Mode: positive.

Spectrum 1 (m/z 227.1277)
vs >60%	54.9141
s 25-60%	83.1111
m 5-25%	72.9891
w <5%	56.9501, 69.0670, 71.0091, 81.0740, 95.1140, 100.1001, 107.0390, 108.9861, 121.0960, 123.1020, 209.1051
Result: The ion is C12H19O4+. This scan alone may not settle the call. Much of the strong signal is not assigned to this ion. It comes off at 20.9 min.

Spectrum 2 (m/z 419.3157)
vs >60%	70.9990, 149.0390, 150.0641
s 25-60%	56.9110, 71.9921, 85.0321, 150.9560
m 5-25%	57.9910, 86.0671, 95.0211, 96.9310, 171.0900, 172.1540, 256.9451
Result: The ion is C26H43O4+. This scan alone may not settle the call. Much of the strong signal is not assigned to this ion. It comes off at 20.9 min.

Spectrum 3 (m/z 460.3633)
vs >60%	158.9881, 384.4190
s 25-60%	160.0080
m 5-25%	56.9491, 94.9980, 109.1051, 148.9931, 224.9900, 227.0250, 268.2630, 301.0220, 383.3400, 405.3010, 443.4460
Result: The ion is C25H50NO6+. This scan alone may not settle the call. Much of the strong signal is not assigned to this ion. It comes off at 20.9 min.

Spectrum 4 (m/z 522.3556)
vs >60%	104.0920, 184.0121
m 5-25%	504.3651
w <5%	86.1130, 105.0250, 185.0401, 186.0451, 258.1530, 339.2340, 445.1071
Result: The ion is C26H53NO7P+. Class: Glycerophospholipids. This scan alone may not settle the call. (p = 0.95). It comes off at 20.9 min.

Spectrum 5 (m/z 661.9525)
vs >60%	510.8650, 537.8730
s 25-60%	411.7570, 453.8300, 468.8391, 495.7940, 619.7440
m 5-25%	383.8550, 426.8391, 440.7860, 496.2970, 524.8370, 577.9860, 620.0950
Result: Likely inorganic or metal-containing ion. (p = 0.65). It comes off at 20.9 min.

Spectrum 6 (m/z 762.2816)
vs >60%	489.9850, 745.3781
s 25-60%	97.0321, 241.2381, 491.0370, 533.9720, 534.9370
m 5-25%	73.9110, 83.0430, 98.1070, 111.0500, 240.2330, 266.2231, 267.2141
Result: Ion formula probably C33H48NO19+. Much of the strong signal is not assigned to this ion. It comes off at 20.9 min.

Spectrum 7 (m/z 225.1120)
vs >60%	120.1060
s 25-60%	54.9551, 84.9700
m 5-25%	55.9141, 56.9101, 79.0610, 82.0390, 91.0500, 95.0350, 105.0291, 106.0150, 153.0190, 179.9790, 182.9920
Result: The ion is C12H17O4+. This scan alone may not settle the call. Much of the strong signal is not assigned to this ion. It comes off at 20.9 min.

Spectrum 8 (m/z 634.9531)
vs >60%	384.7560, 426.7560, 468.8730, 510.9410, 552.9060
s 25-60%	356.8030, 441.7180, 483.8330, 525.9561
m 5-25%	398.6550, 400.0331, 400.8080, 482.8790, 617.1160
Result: Likely inorganic or metal-containing ion. (p = 0.65). It comes off at 20.9 min.

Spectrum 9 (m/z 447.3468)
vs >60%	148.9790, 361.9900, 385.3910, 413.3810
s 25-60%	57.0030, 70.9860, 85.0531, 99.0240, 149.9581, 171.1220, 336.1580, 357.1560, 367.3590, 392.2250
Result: Ion formula probably C28H47O4+. Much of the strong signal is not assigned to this ion. It comes off at 20.9 min.

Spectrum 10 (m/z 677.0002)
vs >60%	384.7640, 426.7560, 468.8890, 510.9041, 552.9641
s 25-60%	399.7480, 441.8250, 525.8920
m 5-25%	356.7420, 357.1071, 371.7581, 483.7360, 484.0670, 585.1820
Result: Likely inorganic or metal-containing ion. (p = 0.65). It comes off at 20.9 min.

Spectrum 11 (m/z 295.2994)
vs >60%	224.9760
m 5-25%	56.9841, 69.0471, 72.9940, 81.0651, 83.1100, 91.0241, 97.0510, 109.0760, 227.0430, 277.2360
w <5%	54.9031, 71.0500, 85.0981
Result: Ion formula probably C20H39O+. This scan alone may not settle the call. Much of the strong signal is not assigned to this ion. It comes off at 20.9 min.

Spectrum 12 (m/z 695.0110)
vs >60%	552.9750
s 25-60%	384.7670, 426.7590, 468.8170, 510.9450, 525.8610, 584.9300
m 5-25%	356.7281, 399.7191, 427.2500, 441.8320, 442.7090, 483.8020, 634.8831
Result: Likely inorganic or metal-containing ion. (p = 0.65). It comes off at 20.9 min.

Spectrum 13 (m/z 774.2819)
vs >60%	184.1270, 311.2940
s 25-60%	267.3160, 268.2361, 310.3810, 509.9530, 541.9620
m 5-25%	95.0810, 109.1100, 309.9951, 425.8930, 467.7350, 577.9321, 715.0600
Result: Ion formula probably C34H48NO19+. Much of the strong signal is not assigned to this ion. It comes off at 20.9 min.

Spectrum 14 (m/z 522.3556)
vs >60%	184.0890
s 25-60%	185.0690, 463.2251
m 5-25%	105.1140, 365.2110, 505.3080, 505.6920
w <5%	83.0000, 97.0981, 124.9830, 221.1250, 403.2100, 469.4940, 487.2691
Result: The ion is C26H53NO7P+. This scan alone may not settle the call. It comes off at 20.9 min.

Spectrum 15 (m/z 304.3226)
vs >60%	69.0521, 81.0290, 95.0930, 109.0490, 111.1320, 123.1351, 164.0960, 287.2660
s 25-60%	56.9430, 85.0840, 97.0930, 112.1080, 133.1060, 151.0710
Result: Not annotated. It comes off at 20.9 min.

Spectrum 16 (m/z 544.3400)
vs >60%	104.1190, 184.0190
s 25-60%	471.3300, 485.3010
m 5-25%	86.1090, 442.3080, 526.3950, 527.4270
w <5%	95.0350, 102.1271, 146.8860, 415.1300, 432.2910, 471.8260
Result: The ion is C28H51NO7P+. This scan alone may not settle the call. Much of the strong signal is not assigned to this ion. It comes off at 20.9 min.

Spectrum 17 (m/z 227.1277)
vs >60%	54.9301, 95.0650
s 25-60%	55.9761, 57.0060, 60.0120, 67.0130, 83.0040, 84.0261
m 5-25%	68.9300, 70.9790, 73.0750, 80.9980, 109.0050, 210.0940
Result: Ion formula probably C12H19O4+. Much of the strong signal is not assigned to this ion. It comes off at 20.9 min.

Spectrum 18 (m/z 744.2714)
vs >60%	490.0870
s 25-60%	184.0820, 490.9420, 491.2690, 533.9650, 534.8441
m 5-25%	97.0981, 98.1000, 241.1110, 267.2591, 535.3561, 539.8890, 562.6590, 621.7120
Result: Ion formula probably C33H46NO18+. This scan alone may not settle the call. Much of the strong signal is not assigned to this ion. It comes off at 20.9 min.

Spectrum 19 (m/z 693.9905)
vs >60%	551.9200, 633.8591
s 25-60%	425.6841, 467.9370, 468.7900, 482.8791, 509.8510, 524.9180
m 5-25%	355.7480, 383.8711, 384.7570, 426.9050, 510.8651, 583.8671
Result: Likely inorganic or metal-containing ion. (p = 0.65). It comes off at 20.9 min.

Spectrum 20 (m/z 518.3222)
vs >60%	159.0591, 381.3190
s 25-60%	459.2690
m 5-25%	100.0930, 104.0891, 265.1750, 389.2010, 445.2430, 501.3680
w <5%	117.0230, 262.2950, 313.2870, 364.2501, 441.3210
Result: The ion is C24H50NNaO7P+. Another ion of the same compound would help confirm this. It comes off at 20.9 min.

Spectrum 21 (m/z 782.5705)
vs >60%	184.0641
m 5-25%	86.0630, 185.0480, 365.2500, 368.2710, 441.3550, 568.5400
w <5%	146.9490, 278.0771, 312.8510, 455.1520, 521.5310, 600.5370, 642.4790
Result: Ion formula probably C44H81NO8P+. Class: Glycerophospholipids. (p = 0.85). It comes off at 20.9 min.
Annotated peaks: 441.3550 C26H49O5+ | 278.0771 C10H17NO6P+

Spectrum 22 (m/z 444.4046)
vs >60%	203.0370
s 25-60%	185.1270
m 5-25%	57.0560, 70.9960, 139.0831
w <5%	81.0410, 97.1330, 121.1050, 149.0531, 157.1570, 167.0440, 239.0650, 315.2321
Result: Ion formula probably C26H54NO4+. This scan alone may not settle the call. It comes off at 21.0 min.

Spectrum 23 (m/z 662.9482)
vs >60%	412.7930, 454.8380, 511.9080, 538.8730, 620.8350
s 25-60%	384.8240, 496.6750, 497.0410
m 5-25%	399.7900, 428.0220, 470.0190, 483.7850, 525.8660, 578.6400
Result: Likely inorganic or metal-containing ion. (p = 0.65). It comes off at 21.0 min.

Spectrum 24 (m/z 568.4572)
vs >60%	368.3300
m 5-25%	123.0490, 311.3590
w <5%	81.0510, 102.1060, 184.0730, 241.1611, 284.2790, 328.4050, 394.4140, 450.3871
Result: Ion formula probably C33H62NO6+. This scan alone may not settle the call. It comes off at 21.0 min.

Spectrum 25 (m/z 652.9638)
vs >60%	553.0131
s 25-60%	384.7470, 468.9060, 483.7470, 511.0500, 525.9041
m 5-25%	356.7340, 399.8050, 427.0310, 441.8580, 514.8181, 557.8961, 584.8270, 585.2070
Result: Likely inorganic or metal-containing ion. (p = 0.65). It comes off at 21.0 min.

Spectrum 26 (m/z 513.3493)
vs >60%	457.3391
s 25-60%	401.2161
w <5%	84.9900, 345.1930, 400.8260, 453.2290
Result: Ion formula probably C32H50O3P+. This scan alone may not settle the call. Much of the strong signal is not assigned to this ion. It comes off at 21.0 min.

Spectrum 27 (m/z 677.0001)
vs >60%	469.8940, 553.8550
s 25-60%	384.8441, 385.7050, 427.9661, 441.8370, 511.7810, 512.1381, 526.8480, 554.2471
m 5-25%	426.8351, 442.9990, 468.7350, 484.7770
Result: Likely inorganic or metal-containing ion. (p = 0.65). It comes off at 21.0 min.

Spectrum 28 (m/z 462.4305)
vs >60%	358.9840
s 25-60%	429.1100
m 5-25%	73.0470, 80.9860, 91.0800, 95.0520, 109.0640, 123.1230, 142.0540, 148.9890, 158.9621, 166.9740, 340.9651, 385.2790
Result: Ion formula probably C30H56NO2+. This scan alone may not settle the call. Much of the strong signal is not assigned to this ion. It comes off at 21.0 min.

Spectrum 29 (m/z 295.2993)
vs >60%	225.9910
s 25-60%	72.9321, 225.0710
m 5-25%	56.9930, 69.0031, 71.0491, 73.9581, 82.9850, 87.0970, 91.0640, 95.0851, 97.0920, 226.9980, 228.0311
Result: Ion formula probably C20H39O+. This scan alone may not settle the call. Much of the strong signal is not assigned to this ion. It comes off at 21.0 min.

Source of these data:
Organism or sample type: Homo sapiens
MS platform: Orbitrap Eclipse
Study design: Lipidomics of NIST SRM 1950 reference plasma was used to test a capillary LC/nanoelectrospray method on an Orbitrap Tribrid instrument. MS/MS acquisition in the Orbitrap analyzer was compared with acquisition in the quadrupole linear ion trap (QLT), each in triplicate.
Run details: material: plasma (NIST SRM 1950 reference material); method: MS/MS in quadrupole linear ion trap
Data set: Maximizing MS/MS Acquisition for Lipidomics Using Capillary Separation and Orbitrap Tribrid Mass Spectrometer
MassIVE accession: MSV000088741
